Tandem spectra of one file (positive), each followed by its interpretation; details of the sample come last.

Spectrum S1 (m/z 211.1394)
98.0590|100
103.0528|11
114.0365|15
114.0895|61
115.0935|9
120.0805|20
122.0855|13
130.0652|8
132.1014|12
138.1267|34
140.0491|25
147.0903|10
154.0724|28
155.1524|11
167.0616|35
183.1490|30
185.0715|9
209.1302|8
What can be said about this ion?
Low-mass fragments fit 155.1524 C9H19N2+. Observed at 4.4 min.

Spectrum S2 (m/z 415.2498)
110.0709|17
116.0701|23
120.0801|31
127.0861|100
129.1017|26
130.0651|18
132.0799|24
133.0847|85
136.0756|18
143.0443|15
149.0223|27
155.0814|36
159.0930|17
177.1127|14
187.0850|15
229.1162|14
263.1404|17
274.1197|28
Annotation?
Low-mass fragments fit 116.0701 C5H10NO2+. Observed at 4.4 min.

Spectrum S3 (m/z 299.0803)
105.0688|9 <C8H9+>
110.0710|11
120.0815|6 <C8H10N+>
130.0642|15 <C9H8N+>
138.0380|5 <C7H8NS+>
144.0790|6
155.0605|7 <C10H7N2+>
162.0367|5 <C9H8NS+>
172.0195|8 <C10H6NS+>
173.0287|13
211.1228|25 <C14H15N2+ (C2O2S lost)>
213.0481|51 <C12H9N2S+ (C4H6O2 lost)>
214.0546|22
227.0627|12 <C13H11N2S+ (C3H4O2 lost)>
240.0343|12
255.0952|100 <C15H15N2S+ (CO2 lost)>
256.0973|15
257.0901|7
Identity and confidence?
Ion formula probably C16H15N2O2S+. Observed at 4.7 min.

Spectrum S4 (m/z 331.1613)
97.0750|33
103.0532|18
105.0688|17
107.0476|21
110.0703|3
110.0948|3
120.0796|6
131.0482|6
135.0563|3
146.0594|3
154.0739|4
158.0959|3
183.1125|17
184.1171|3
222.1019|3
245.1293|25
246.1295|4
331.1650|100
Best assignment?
Formula candidates: C18H23N2O4+ 0.16. Observed at 4.7 min.

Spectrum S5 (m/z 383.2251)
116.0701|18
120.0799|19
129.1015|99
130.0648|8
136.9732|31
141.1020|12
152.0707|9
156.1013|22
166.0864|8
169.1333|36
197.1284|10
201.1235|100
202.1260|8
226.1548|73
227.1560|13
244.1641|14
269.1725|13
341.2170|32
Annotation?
Neutral losses: C2H2O to 341.2170. Low-mass fragments fit 130.0648 C9H8N+, 116.0701 C5H10NO2+. Observed at 4.8 min.

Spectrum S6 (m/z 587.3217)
95.0476|9 <C6H7O+>
99.0430|44 <C5H7O2+>
110.0699|11
111.0435|47 <C6H7O2+>
125.0593|17 <C7H9O2+>
129.0530|9 <C6H9O3+>
131.0697|8
133.0851|100
155.0699|37 <C8H11O3+>
173.0801|15 <C8H13O4+>
175.0956|10
177.1118|26
195.1211|8 <C8H19O5+>
199.0944|11 <C10H15O4+>
229.1544|17
245.1146|8 <C15H17O3+>
305.1609|11 <C14H25O7+>
587.3257|11 <C26H51O14+ (precursor)>
What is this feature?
Ion formula probably C26H51O14+. Observed at 4.9 min.
Possible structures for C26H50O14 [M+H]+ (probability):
O=C(CCCCC(=O)OCCOCCOCCOCCOCCO)OCCOCCOCCOCCOCCO (in silico) (0.12)
O=C(O)CCCCC(=O)OCCOCCOCCOCCOCCOCCOCCOCCOCCOCCO (0.03)
something else (0.85)

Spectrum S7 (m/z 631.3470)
99.0438|22 <C5H7O2+>
111.0428|32 <C6H7O2+>
125.0581|9 <C7H9O2+>
131.0694|12
133.0850|100
137.0590|8 <C8H9O2+>
155.0701|31 <C8H11O3+>
173.0828|8
175.0965|12
177.1132|24
195.1234|10 <C8H19O5+>
199.0953|10 <C10H15O4+>
261.1328|11 <C12H21O6+>
287.1521|7
305.1574|8 <C14H25O7+>
349.1822|6 <C16H29O8+>
629.3148|83
631.3523|10 <C28H55O15+ (precursor)>
Annotation?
Ion formula probably C28H55O15+. Observed at 5.0 min.
Possible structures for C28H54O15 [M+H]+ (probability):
O=C(CCCCC(=O)OCCOCCOCCOCCOCCOCCO)OCCOCCOCCOCCOCCO (in silico) (0.15)
something else (0.85)

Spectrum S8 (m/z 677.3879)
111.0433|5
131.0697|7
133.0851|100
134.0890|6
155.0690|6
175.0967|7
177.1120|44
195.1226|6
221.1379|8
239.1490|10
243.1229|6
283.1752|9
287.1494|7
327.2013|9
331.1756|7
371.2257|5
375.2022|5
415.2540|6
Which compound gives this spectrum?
Formula candidates: C37H57O11+ 0.15. Observed at 5.9 min.

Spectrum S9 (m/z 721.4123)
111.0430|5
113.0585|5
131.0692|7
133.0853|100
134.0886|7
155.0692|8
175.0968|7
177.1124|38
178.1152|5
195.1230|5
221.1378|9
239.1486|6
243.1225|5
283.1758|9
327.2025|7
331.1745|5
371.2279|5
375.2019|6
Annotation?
Formula candidates: C39H61O12+ 0.37. Observed at 6.0 min.

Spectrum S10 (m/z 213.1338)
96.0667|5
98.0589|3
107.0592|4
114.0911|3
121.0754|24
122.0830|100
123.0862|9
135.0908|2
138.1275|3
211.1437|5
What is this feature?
Formula candidates: C9H17N4O2+ 0.47. Observed at 7.8 min.

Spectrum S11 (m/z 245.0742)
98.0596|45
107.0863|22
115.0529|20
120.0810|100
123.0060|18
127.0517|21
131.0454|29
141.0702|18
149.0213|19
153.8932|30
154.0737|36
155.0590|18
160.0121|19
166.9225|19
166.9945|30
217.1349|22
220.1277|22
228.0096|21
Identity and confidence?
Formula candidates: C9H13N2O6+ 0.23; C10H11F2N2O3+ 0.14. Low-mass fragments fit 107.0863 C8H11+. Observed at 8.0 min.

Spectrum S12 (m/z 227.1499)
108.0669|7
115.0533|4
119.0847|20 <C9H11+>
120.0670|3
121.0753|100 <C7H9N2+>
122.0794|12
129.0699|3
139.0865|6
141.0694|9 <C11H9+ (C4H10N2 lost)>
142.0765|11
157.1006|7 <C12H13+ (C3H6N2 lost)>
170.0973|3
171.1044|4
195.1026|4
196.0978|6
197.1072|15 <C13H13N2+ (C2H6 lost)>
211.1230|24 <C14H15N2+ (CH4 lost)>
212.1302|11
Identity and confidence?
C15H19N2+; most likely C15H18N2 as [M+H]+. No structure assigned. Observed at 8.5 min.

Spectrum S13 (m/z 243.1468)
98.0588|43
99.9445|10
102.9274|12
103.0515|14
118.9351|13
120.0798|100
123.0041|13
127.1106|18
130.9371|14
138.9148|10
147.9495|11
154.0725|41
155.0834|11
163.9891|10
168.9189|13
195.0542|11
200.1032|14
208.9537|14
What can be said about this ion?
Ion formula probably C15H19N2O+. A better scan would help confirm this. Some main peaks are unassigned, so the spectrum may be mixed. Observed at 8.6 min.

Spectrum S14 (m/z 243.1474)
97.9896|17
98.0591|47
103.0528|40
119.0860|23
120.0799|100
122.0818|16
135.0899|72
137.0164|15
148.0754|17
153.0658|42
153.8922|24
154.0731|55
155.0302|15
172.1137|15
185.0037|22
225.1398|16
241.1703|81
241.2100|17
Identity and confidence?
Ion formula probably C15H19N2O+. Some main peaks are unassigned, so the spectrum may be mixed. Observed at 8.8 min.

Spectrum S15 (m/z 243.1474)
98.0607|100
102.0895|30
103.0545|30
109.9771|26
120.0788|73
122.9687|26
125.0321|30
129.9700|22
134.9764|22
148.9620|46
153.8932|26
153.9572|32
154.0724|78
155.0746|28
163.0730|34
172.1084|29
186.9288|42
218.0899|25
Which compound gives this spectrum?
Ion formula probably C15H19N2O+. A better scan would help confirm this. Some main peaks are unassigned, so the spectrum may be mixed. Observed at 8.9 min.

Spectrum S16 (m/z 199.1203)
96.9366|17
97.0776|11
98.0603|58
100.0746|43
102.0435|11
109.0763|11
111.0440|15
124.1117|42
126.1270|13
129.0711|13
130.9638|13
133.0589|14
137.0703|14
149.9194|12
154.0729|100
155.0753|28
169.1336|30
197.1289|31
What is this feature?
Low-mass fragments fit 126.1270 C8H16N+, 109.0763 C6H9N2+. Observed at 8.9 min.

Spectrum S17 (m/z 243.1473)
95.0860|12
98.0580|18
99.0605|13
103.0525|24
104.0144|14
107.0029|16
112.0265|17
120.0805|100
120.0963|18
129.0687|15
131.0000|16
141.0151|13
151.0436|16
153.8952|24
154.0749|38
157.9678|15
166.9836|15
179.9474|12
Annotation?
Composition C15H19N2O+; not identified further. A better scan would help confirm this. Some main peaks are unassigned, so the spectrum may be mixed. Observed at 9.2 min.

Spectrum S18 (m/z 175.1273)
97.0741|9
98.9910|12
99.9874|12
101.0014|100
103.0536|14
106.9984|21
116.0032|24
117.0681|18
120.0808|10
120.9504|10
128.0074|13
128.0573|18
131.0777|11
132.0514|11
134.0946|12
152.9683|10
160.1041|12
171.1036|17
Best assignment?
Unknown. Observed at 9.4 min.

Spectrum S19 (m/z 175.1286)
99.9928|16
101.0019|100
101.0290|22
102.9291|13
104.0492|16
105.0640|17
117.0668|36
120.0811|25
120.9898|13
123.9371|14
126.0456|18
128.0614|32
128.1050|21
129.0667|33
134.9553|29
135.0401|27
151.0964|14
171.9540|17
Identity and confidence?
Unknown. Observed at 9.7 min.

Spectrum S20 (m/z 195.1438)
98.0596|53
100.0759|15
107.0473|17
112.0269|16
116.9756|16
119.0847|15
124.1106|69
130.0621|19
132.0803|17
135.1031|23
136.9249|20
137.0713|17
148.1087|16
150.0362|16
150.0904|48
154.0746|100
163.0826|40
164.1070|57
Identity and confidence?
No annotation. Observed at 10.7 min.

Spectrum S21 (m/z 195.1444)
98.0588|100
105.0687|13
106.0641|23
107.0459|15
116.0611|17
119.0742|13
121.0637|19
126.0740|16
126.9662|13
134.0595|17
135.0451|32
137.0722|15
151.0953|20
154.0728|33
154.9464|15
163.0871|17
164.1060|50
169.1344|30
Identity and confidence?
No confident match or formula. Observed at 11.0 min.

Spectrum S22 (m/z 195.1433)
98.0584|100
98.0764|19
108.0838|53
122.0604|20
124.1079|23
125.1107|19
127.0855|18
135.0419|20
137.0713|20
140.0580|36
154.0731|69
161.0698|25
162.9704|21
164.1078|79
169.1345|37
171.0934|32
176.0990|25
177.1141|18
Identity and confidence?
Unknown. Observed at 11.6 min.

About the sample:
Sample origin: Photorhabdus or Xenorhabdus
MS platform: impact
Preparation in this study: Bacterial cultures grown in two media, extracted with methanol, analysed by LC-MS/MS on a Bruker impact qTOF.
Sample metadata: extract: methanol; material: bacterial culture extract; method: Bruker impact qTOF LC-MS/MS
Data set: PhotoXeno Thai screen
Tags: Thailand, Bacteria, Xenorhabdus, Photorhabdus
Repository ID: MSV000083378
